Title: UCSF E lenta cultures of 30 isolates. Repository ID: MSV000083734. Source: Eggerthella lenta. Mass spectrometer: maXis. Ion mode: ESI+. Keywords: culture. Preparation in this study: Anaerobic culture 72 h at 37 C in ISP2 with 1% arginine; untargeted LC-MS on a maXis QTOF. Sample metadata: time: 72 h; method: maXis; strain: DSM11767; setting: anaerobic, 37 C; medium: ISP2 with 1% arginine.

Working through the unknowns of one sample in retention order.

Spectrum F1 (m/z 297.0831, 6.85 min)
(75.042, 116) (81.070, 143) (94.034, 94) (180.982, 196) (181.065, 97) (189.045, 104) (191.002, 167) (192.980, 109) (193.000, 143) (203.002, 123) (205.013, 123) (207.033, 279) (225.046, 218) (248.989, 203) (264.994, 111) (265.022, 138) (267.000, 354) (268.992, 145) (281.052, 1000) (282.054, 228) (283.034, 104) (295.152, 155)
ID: Ion formula probably C12H13F3N2NaO2+. A better scan would help confirm this.

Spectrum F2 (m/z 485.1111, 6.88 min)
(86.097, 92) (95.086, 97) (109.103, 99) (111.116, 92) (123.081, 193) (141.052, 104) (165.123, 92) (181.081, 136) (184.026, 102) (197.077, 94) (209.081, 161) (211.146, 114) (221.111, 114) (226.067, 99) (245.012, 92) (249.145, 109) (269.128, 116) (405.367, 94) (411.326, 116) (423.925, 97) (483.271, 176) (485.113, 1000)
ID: Ion formula probably C23H21F3N2NaO3S+. Another ion of the same compound would help confirm this. (p = 0.62)

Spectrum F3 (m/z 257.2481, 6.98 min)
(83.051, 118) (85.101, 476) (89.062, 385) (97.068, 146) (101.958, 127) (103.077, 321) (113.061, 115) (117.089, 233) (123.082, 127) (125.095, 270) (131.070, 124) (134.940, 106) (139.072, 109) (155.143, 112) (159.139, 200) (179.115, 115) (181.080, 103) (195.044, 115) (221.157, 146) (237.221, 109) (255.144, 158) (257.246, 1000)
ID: Fragments with one fitting formula: 159.139 C9H19O2+, 85.101 C6H13+. No formula scored well. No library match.

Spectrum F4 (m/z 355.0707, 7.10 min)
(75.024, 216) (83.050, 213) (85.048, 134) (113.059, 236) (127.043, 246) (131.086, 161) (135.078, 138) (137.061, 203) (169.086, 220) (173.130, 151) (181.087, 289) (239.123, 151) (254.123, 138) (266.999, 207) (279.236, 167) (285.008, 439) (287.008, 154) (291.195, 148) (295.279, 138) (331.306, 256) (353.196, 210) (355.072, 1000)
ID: Losses from the precursor: C5H8 to 287.008. Fragments with one fitting formula: 131.086 C10H11+, 83.050 C5H7O+. No formula scored well. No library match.

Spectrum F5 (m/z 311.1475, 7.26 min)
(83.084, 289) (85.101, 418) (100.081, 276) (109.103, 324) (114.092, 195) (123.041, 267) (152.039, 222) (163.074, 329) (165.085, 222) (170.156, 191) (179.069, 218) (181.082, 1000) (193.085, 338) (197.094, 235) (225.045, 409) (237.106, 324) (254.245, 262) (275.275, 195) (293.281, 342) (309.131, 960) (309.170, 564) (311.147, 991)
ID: Ion formula probably C14H24NaO6+. This spectrum alone may not be enough to confirm it.

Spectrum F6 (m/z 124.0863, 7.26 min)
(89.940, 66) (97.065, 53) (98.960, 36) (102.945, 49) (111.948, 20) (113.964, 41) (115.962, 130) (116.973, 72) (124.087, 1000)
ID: Ion formula probably C6H10N3+. A better scan would help confirm this.

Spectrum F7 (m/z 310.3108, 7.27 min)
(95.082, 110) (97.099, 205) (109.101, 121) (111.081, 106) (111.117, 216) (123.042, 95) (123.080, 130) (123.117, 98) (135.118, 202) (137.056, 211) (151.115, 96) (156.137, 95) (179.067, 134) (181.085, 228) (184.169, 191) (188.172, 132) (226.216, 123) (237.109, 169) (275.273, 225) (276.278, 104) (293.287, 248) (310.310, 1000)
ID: Losses from the precursor: H2O + NH3 to 275.273. Ion formula probably C20H40NO+.

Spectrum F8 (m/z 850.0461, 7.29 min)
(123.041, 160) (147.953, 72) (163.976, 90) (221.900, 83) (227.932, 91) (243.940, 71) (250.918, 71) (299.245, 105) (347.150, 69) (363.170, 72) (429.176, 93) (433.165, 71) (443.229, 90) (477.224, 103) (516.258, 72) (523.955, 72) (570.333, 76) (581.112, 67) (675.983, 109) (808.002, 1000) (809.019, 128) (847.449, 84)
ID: Losses from the precursor: C3H6 to 808.002. No formula scored well. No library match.

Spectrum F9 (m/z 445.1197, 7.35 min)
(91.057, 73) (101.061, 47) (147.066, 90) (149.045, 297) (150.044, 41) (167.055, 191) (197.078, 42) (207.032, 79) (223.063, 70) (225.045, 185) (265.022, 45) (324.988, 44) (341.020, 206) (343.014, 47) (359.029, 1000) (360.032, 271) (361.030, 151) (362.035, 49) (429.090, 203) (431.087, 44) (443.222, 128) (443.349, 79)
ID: Ion formula probably C20H26KN2O5S+. A better scan would help confirm this. Some main peaks are unassigned, so the spectrum may be mixed.

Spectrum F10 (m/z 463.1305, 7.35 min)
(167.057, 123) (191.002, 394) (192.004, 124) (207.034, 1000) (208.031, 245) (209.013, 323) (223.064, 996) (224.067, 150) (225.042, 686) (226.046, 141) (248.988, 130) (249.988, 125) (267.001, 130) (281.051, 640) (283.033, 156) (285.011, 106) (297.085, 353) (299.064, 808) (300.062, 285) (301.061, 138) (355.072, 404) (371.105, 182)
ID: No formula scored well. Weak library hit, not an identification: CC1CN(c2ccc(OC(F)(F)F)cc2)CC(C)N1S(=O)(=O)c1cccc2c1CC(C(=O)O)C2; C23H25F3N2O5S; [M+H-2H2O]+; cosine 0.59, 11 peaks.

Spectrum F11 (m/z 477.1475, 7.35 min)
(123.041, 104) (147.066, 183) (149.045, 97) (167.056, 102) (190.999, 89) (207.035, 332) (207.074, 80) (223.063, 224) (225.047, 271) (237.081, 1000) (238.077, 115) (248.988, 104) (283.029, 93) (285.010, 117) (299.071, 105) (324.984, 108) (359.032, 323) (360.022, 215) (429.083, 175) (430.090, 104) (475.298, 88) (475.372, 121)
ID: Reads as siloxane background ion. (p = 0.95)

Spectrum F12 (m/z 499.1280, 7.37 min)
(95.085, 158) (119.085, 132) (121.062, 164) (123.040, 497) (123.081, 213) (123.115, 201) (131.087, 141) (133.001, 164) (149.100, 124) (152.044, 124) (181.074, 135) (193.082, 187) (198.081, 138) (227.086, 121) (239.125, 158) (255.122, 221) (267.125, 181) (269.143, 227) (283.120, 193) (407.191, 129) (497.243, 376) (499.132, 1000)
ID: Fragments with one fitting formula: 131.087 C10H11+, 95.085 C7H11+. No formula scored well. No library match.

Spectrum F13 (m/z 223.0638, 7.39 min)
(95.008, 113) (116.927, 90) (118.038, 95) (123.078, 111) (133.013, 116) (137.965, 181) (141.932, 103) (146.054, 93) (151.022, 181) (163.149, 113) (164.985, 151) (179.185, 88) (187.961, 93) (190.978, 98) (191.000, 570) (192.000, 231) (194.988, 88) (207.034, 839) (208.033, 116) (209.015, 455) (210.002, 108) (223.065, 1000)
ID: No formula scored well. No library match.

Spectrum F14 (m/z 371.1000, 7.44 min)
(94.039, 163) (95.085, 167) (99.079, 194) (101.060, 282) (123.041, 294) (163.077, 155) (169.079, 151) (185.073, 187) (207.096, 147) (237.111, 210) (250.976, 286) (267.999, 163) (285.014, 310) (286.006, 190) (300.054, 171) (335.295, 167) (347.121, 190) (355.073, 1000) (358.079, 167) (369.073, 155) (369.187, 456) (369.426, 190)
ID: Ion formula probably C20H14F3N2O2+. Another ion of the same compound would help confirm this. Some main peaks are unassigned, so the spectrum may be mixed.

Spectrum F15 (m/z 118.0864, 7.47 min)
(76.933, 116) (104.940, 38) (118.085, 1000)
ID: The ion is C5H12NO2+. A better scan would help confirm this.

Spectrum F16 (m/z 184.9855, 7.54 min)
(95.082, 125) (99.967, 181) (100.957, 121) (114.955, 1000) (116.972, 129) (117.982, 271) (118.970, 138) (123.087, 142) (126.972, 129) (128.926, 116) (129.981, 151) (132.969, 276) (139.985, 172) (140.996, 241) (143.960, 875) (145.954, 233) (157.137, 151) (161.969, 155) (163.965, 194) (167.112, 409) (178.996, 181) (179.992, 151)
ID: Reads as inorganic or metal-containing ion. (p = 0.65)

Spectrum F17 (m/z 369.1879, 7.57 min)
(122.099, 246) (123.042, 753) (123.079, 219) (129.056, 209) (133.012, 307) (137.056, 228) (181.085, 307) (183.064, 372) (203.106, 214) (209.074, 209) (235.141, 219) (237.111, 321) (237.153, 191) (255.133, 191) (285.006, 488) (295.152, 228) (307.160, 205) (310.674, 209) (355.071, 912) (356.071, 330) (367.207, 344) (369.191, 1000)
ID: Fragments with one fitting formula: 129.056 C6H9O3+. No formula scored well. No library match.

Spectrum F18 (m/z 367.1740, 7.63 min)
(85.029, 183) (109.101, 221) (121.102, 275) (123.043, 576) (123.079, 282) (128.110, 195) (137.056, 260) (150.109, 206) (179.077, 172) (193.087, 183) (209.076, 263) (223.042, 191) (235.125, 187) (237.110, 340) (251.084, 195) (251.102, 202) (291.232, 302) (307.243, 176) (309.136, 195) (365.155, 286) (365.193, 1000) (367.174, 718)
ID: Fragments with one fitting formula: 121.102 C9H13+, 109.101 C8H13+, 85.029 C4H5O2+. No formula scored well. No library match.

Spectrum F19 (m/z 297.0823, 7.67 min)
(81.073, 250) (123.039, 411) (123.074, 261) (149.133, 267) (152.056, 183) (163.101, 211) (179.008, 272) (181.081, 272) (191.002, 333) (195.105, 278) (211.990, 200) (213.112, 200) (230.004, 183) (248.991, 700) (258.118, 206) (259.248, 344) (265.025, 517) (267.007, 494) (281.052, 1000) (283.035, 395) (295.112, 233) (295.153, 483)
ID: No formula scored well. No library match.

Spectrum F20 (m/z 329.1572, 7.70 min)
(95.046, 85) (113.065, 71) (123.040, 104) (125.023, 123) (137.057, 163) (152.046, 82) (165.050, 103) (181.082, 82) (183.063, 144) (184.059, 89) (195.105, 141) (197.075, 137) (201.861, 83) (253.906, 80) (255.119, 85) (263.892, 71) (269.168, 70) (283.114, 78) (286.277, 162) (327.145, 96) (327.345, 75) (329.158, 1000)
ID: Losses from the precursor: C2H6O to 283.114. Ion formula probably C14H26NaO7+. Another ion of the same compound would help confirm this.

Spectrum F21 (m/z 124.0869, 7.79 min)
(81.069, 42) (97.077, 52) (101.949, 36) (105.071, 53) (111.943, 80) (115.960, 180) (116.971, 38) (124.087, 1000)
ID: Ion formula probably C6H10N3+. A better scan would help confirm this.

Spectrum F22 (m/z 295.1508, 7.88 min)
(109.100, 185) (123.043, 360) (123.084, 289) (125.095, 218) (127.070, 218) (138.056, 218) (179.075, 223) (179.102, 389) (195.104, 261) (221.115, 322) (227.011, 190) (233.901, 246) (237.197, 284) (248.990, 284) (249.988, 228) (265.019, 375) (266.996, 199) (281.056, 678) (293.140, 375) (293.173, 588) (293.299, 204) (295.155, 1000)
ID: No formula scored well. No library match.
